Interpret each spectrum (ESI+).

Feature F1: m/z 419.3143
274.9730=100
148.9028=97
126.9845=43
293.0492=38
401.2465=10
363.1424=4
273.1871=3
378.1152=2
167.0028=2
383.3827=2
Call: The ion is C26H43O4+. This scan alone may not settle the call. Much of the strong signal is not assigned to this ion. tR 14.5 min.

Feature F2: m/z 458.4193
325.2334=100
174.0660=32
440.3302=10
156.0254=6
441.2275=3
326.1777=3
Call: The ion is C27H56NO4+. This scan alone may not settle the call. Much of the strong signal is not assigned to this ion. tR 15.0 min.

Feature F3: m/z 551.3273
439.2029=100 = C26H32O4P+
383.1406=29 = C22H24O4P+
495.2657=19 = C30H40O4P+ loss of C4H8
327.0776=3
Call: Tentatively bis(2,4-ditert-butylphenyl) phenyl phosphate, CC(C)(C)c1ccc(OP(=O)(Oc2ccccc2)Oc2ccc(C(C)(C)C)cc2C(C)(C)C)c(C(C)(C)C)c1 (C34H47O4P, [M+H]+). Likely class: Organic phosphoric acids and derivatives. Confidence 0.55. tR 15.0 min.
Structure candidates for C34H47O4P [M+H]+, most likely first: bis(2,4-ditert-butylphenyl) phenyl phosphate, CC(C)(C)c1ccc(OP(=O)(Oc2ccccc2)Oc2ccc(C(C)(C)C)cc2C(C)(C)C)c(C(C)(C)C)c1: 55%; something else: 45%

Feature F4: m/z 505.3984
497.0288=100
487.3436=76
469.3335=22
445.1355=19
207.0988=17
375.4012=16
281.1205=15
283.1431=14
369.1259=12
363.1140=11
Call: Ion formula probably C30H53N2O4+. This scan alone may not settle the call. Much of the strong signal is not assigned to this ion. tR 15.1 min.

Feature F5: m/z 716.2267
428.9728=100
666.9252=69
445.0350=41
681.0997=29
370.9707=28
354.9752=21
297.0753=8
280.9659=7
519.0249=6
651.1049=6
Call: Reads as siloxane background ion. This scan alone may not settle the call. Confidence 0.93. tR 15.1 min.

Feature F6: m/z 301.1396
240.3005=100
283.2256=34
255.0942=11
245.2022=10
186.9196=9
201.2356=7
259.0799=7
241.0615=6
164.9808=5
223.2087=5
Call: Ion formula probably C16H22NaO4+. This scan alone may not settle the call. tR 15.1 min.

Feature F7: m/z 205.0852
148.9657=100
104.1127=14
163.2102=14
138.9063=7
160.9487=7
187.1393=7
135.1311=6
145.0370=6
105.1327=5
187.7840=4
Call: The ion is C12H13O3+. This scan alone may not settle the call. Much of the strong signal is not assigned to this ion. tR 15.3 min.

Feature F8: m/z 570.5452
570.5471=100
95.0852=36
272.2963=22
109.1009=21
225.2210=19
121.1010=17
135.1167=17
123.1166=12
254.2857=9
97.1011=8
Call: Low-mass fragments fit 135.1167 C10H15+, 123.1166 C9H15+, 121.1010 C9H13+, 109.1009 C8H13+, 97.1011 C7H13+, 95.0852 C7H11+. No formula scored well. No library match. tR 15.6 min.

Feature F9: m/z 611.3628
499.2390=100 = C32H36O3P+
555.3017=23 = C36H44O3P+ loss of C4H8
443.1770=13 = C28H28O3P+
611.3635=2 = precursor
Call: Ion formula probably C40H52O3P+. Likely class: Benzene and substituted derivatives. Confidence 0.66. tR 15.7 min.
Structure candidates for C40H51O3P [M+H]+, most likely first: CC(C)(C)c1ccc(OP(Oc2ccc(-c3ccccc3)cc2)Oc2ccc(C(C)(C)C)cc2C(C)(C)C)c(C(C)(C)C)c1 (in silico): 10%; something else: 90%

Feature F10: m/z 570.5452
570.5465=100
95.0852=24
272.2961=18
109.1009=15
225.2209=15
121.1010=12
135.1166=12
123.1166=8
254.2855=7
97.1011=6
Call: Low-mass fragments fit 135.1166 C10H15+, 123.1166 C9H15+, 121.1010 C9H13+, 109.1009 C8H13+, 97.1011 C7H13+, 95.0852 C7H11+. No formula scored well. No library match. tR 16.0 min.

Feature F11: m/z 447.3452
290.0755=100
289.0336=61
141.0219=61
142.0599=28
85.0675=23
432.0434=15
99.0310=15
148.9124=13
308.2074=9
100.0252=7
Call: Ion formula probably C28H47O4+. This scan alone may not settle the call. Much of the strong signal is not assigned to this ion. tR 16.1 min.

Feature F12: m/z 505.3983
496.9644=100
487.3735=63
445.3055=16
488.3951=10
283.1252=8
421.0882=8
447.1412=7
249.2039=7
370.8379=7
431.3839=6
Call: Ion formula probably C30H53N2O4+. This scan alone may not settle the call. Much of the strong signal is not assigned to this ion. tR 16.1 min.

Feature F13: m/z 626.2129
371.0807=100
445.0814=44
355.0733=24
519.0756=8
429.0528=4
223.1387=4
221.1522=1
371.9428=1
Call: Reads as siloxane background ion. This scan alone may not settle the call. Confidence 0.93. tR 16.1 min.

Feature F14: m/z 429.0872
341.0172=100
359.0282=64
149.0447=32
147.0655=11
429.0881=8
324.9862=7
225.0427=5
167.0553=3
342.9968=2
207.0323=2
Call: Reads as siloxane background ion. Confidence 0.95. tR 16.2 min.

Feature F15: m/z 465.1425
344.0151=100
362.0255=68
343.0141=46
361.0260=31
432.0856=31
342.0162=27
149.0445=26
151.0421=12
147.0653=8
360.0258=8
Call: Low-mass fragments fit 149.0445 C5H9O5+, 147.0653 C6H11O4+. No formula scored well. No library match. tR 16.2 min.

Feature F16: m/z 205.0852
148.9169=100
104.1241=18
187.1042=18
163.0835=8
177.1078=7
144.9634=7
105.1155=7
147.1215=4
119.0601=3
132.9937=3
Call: Ion formula probably C12H13O3+. This scan alone may not settle the call. Much of the strong signal is not assigned to this ion. tR 16.3 min.

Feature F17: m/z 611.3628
499.2388=100 = C32H36O3P+
555.3016=26 = C36H44O3P+ loss of C4H8
443.1768=12 = C28H28O3P+
611.3645=2 = precursor
Call: Ion formula probably C40H52O3P+. Likely class: Benzene and substituted derivatives. Confidence 0.66. tR 16.3 min.
Structure candidates for C40H51O3P [M+H]+, most likely first: CC(C)(C)c1ccc(OP(Oc2ccc(-c3ccccc3)cc2)Oc2ccc(C(C)(C)C)cc2C(C)(C)C)c(C(C)(C)C)c1 (in silico): 10%; something else: 90%

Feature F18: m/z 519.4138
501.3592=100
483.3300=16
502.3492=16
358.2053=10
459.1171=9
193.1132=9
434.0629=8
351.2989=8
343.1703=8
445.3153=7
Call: Ion formula probably C31H55N2O4+. This scan alone may not settle the call. Much of the strong signal is not assigned to this ion. tR 16.5 min.

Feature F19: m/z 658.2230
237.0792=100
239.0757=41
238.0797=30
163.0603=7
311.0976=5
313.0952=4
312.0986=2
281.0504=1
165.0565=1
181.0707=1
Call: Formula candidates: C40H36NO6S+ 0.30. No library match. tR 16.5 min.

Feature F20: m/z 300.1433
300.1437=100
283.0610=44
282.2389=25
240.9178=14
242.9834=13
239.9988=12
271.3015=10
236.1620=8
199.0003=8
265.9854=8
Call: No formula scored well. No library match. tR 16.7 min.

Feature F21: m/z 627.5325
341.3046=100 = C21H41O3+
627.5339=43 = precursor
95.0852=27 = C7H11+
119.0854=21 = C9H11+
203.1793=20 = C15H23+
133.1012=18 = C10H13+
91.0539=18 = C7H7+
109.1009=17 = C8H13+
105.0697=15 = C8H9+
395.3151=11 = C24H43O4+
Call: Ion formula probably C41H71O4+. tR 16.9 min.

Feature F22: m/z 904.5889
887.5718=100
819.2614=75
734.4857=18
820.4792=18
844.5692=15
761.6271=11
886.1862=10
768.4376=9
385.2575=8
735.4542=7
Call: Ion formula probably C47H87NO13P+. This scan alone may not settle the call. tR 17.0 min.

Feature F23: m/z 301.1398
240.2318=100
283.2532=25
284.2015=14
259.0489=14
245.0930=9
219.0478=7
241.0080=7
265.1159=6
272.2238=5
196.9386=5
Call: The ion is C16H22NaO4+. This ion alone may not settle the call. tR 17.1 min.

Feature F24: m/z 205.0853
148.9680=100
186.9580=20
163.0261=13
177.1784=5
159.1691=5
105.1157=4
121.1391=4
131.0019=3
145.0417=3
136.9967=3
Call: Ion formula probably C12H13O3+. This scan alone may not settle the call. Much of the strong signal is not assigned to this ion. tR 17.3 min.

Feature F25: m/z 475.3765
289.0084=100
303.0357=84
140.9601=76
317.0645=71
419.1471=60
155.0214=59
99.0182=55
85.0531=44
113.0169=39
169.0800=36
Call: The ion is C30H51O4+. This scan alone may not settle the call. Much of the strong signal is not assigned to this ion. tR 17.4 min.

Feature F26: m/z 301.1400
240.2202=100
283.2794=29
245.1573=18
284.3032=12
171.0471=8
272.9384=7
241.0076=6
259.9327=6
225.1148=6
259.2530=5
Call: Ion formula probably C16H22NaO4+. This scan alone may not settle the call. tR 17.8 min.

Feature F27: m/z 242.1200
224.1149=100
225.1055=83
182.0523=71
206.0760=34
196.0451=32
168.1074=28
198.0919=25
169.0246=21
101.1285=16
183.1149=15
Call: No formula scored well. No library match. tR 17.9 min.

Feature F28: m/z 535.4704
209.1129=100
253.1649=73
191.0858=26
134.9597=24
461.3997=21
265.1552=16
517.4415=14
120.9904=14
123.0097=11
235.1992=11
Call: Ion formula probably C34H63O4+. tR 18.0 min.

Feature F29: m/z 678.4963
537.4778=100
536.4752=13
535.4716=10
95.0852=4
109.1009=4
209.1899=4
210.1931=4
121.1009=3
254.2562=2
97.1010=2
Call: Ion formula probably C36H71NO8P+. What was isolated is the M+2 isotope of that ion. Confidence 0.81. tR 18.0 min.

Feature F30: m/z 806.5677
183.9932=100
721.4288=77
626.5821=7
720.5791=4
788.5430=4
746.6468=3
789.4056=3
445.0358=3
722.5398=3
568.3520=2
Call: Ion formula probably C46H81NO8P+. This scan alone may not settle the call. tR 18.1 min.

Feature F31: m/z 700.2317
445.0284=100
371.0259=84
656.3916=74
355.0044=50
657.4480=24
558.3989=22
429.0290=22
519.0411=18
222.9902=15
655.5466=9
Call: Reads as siloxane background ion. This scan alone may not settle the call. Confidence 0.93. tR 18.1 min.

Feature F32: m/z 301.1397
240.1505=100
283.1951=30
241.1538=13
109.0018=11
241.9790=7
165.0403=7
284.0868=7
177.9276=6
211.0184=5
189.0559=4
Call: The ion is C16H22NaO4+. This ion alone may not settle the call. tR 18.2 min.

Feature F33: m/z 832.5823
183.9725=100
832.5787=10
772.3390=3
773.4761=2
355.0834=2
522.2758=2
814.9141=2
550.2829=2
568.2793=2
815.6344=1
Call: The ion is C48H83NO8P+. This scan alone may not settle the call. Much of the strong signal is not assigned to this ion. tR 18.4 min.

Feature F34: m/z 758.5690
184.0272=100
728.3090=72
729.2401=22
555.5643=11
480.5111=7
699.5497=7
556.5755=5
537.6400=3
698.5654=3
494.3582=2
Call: Ion formula probably C42H81NO8P+. This scan alone may not settle the call. tR 18.7 min.

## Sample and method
Sample origin: Homo sapiens
MS platform: LTQ Velos ETD
Clinical group: undiagnosed disease patient or family member
Material: cerebrospinal fluid
Method: lipidomics LC-MS/MS positive mode
Dataset: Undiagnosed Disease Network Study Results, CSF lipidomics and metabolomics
